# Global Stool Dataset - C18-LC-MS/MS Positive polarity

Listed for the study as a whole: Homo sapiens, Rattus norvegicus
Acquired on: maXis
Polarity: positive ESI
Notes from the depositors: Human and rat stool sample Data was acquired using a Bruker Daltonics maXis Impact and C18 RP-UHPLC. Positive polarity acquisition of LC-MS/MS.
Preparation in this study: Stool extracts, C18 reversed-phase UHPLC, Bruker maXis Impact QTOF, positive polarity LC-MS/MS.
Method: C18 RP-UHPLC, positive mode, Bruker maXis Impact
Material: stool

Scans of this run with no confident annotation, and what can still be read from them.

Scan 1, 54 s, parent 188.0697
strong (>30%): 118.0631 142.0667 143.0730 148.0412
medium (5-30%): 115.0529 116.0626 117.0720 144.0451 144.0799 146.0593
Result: Composition C11H10NO2+; not identified further.

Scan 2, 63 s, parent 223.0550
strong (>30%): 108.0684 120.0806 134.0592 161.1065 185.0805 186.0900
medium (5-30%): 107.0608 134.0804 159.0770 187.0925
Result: By mass alone: 120.0806 C8H10N+. Possible markers: 120.0806 (phenylalanine immonium). No formula scored well. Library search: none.

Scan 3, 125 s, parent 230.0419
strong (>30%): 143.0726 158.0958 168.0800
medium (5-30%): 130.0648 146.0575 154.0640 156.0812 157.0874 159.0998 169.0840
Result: Best ion formula, uncertain: C10H9NNaO4+. This ion alone may not settle the call. Much of the strong signal is not assigned to this ion.

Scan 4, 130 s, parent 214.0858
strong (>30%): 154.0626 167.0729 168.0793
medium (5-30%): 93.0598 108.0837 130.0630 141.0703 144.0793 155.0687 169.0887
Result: Ion C13H12NO2+, likely [M+H]+ of C13H11NO2; structure open.

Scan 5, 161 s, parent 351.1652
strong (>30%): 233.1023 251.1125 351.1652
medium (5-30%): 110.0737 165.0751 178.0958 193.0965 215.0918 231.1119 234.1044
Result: Ion C16H23N4O5+, likely [M+H]+ of C16H22N4O5; structure open. Estimated probability 0.76.
Fragment ions: 165.0751 C6H13O5+ | 193.0965 C10H13N2O2+ | 215.0918 C11H11N4O+ | 231.1119 C13H15N2O2+ | 233.1023 C11H13N4O2+ | 251.1125 C11H15N4O3+ | 351.1652 C16H23N4O5+ (precursor)

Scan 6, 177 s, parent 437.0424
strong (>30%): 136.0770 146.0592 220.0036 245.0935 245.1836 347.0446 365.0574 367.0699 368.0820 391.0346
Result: Ranked ion formulas (unconfirmed): C13H19N4O7P2S+ (score 0.10, explains 71%). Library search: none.

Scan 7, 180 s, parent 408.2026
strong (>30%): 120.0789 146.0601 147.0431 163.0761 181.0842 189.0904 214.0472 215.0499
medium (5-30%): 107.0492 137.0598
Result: By mass alone: 137.0598 C8H9O2+, 107.0492 C7H7O+. No formula scored well. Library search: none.

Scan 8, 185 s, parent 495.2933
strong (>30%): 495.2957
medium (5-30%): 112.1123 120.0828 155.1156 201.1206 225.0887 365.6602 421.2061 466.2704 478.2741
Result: Best ion formula, uncertain: C28H39N4O4+. A better scan would help confirm this.

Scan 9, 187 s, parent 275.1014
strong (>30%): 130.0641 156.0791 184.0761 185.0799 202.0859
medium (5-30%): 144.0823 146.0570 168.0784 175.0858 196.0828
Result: By mass alone: 130.0641 C9H8N+. Possible markers: 130.0641 (indole methylene). No formula scored well. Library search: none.

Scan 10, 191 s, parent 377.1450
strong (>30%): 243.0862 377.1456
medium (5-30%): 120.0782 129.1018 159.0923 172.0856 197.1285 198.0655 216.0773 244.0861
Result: [M+H]+ of C17H20N4O6; best candidate, uncertain: Riboflavin, Cc1cc2nc3c(=O)[nH]c(=O)nc-3n(CC(O)C(O)C(O)CO)c2cc1C. Likely class: Pteridines and derivatives. Estimated probability 0.56.
Fragment ions: 129.1018 C6H13N2O+ | 172.0856 C10H10N3+ | 197.1285 C10H17N2O2+ | 198.0655 C11H8N3O+ | 216.0773 C13H12O3+• | 244.0861 C16H10N3+ | 377.1456 C17H21N4O6+ (precursor)
Possible structures for C17H20N4O6 [M+H]+ (probability): Riboflavin, Cc1cc2nc3c(=O)[nH]c(=O)nc-3n(CC(O)C(O)C(O)CO)c2cc1C: 56% | Cc1ccc2c(nc3c(=O)[nH]c(=O)nc-3n2CC(O)C(O)C(O)CO)c1C: 6% | other: 38%

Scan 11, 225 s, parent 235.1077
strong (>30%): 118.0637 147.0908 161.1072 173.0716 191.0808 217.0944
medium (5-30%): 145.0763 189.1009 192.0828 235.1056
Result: Ion C12H15N2O3+, likely [M+H]+ of C12H14N2O3; structure open. A better scan would help confirm this. Estimated probability 0.76.
Fragment ions: 118.0637 C8H8N+ | 145.0763 C9H9N2+ (loss of C3H6O3) | 147.0908 C9H11N2+ (loss of C3H4O3) | 161.1072 C10H13N2+ (loss of C2H2O3) | 189.1009 C11H13N2O+ (loss of CH2O2) | 191.0808 C10H11N2O2+ (loss of C2H4O) | 235.1056 C12H15N2O3+ (precursor)

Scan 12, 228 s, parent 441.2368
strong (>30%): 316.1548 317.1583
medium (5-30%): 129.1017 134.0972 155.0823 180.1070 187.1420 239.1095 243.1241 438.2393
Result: Best ion formula, uncertain: C25H33N2O5+.

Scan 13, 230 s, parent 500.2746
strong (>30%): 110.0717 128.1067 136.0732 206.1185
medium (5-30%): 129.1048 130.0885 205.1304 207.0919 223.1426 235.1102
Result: Best ion formula, uncertain: C27H38N3O6+. A better scan would help confirm this.

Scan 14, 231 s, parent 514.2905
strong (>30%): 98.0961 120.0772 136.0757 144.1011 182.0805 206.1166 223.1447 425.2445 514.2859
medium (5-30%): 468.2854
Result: Precursor loses CH2O2 to 468.2854. By mass alone: 144.1011 C7H14NO2+, 136.0757 C8H10NO+, 98.0961 C6H12N+. Possible markers: 136.0757 (tyrosine immonium). No formula scored well. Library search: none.

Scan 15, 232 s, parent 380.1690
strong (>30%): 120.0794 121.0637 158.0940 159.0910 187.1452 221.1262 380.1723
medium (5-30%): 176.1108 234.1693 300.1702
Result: By mass alone: 159.0910 C10H11N2+. Possible markers: 159.0910 (tryptophan immonium). No formula scored well. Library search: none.

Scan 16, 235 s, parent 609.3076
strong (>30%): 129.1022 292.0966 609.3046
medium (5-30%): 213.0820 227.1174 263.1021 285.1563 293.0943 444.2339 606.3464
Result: By mass alone: 129.1022 C6H13N2O+. No formula scored well. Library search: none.

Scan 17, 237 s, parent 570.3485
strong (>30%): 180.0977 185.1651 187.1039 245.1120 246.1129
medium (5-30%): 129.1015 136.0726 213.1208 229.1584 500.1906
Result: By mass alone: 129.1015 C6H13N2O+. No formula scored well. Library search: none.

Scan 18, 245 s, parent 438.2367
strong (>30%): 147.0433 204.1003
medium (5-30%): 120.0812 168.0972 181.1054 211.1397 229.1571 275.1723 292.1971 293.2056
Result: [M+H]+ of C25H31N3O4; best candidate, uncertain: Dicoumaroyl Spermidine, O=C(C=Cc1ccc(O)cc1)NCCCCNCCCNC(=O)C=Cc1ccc(O)cc1. Estimated probability 0.50.
Fragment ions: 120.0812 C8H10N+ | 147.0433 C9H7O2+ | 168.0972 C4H14N3O4+ | 204.1003 C12H14NO2+ | 229.1571 C16H21O+
Possible structures for C25H31N3O4 [M+H]+ (probability): Dicoumaroyl Spermidine, O=C(C=Cc1ccc(O)cc1)NCCCCNCCCNC(=O)C=Cc1ccc(O)cc1: 50% | other: 50%

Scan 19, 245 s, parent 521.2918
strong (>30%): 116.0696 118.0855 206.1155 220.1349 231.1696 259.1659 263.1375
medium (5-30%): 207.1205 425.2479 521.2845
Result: By mass alone: 118.0855 C5H12NO2+. No formula scored well. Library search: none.

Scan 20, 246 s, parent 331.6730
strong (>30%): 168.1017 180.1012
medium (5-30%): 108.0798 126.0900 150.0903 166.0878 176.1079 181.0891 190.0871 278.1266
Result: By mass alone: 108.0798 C7H10N+. No formula scored well. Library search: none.

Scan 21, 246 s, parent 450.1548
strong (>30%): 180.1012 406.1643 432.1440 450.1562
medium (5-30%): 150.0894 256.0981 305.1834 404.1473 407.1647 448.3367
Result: Precursor loses H2O to 432.1440, CO2 to 406.1643. No formula scored well. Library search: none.

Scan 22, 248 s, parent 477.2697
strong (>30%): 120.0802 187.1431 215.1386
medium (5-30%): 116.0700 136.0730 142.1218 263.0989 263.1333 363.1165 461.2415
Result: Best ion formula, uncertain: C24H37N4O6+. Estimated probability 0.61.
Fragment ions: 116.0700 C5H10NO2+ | 120.0802 C8H10N+ | 142.1218 C8H16NO+ | 187.1431 C9H19N2O2+ | 215.1386 C10H19N2O3+ | 263.1333 C9H19N4O5+
Possible structures for C24H36N4O6 [M+H]+ (probability): CC(C)CC(NC(=O)C(N)C(C)O)C(=O)NC(Cc1ccccc1)C(=O)N1CCCC1C(=O)O (in silico): 5% | CCC(C)C(NC(=O)C(N)C(C)O)C(=O)NC(Cc1ccccc1)C(=O)N1CCCC1C(=O)O (in silico): 4% | CNCCCCC(NC(=O)C(C)O)C(=O)NC(Cc1ccccc1)C(=O)N1CCCC1C(=O)O (in silico): 3% | other: 88%

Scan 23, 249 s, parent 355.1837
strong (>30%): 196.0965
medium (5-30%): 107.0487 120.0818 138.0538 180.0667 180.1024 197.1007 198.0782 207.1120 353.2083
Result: By mass alone: 107.0487 C7H7O+. No formula scored well. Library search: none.

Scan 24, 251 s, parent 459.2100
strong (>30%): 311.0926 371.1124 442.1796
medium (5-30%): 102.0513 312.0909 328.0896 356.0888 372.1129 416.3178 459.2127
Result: No formula scored well. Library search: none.

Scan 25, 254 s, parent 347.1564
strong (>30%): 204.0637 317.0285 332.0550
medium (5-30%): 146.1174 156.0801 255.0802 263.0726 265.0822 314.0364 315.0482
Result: By mass alone: 156.0801 C11H10N+, 146.1174 C7H16NO2+. No formula scored well. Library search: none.

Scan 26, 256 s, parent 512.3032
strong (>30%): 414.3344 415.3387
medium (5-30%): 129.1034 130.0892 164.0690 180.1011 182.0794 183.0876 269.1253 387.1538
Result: Best ion formula, uncertain: C27H46NO6S+. Estimated probability 0.53.
Fragment ions: 164.0690 C9H10NO2+ | 183.0876 C9H13NO3+• | 414.3344 C27H44NO2+ (loss of H2O4S)

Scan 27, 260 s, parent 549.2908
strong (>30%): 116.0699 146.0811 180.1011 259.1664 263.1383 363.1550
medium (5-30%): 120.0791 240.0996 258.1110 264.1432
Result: By mass alone: 146.0811 C6H12NO3+, 116.0699 C5H10NO2+. No formula scored well. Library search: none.

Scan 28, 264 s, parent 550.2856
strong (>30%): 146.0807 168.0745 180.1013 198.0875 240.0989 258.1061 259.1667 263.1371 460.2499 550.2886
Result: By mass alone: 146.0807 C6H12NO3+. No formula scored well. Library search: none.

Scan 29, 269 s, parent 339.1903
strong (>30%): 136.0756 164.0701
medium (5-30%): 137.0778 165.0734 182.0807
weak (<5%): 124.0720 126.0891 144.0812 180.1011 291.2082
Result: Best ion formula, uncertain: C17H27N2O5+. This ion alone may not settle the call. Estimated probability 0.63.
Fragment ions: 136.0756 C8H10NO+ | 164.0701 C9H10NO2+ | 182.0807 C9H12NO3+

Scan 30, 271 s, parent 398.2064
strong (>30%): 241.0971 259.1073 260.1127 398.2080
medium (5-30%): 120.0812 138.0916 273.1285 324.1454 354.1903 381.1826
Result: Ion C22H28N3O4+, likely [M+H]+ of C22H27N3O4; structure open.
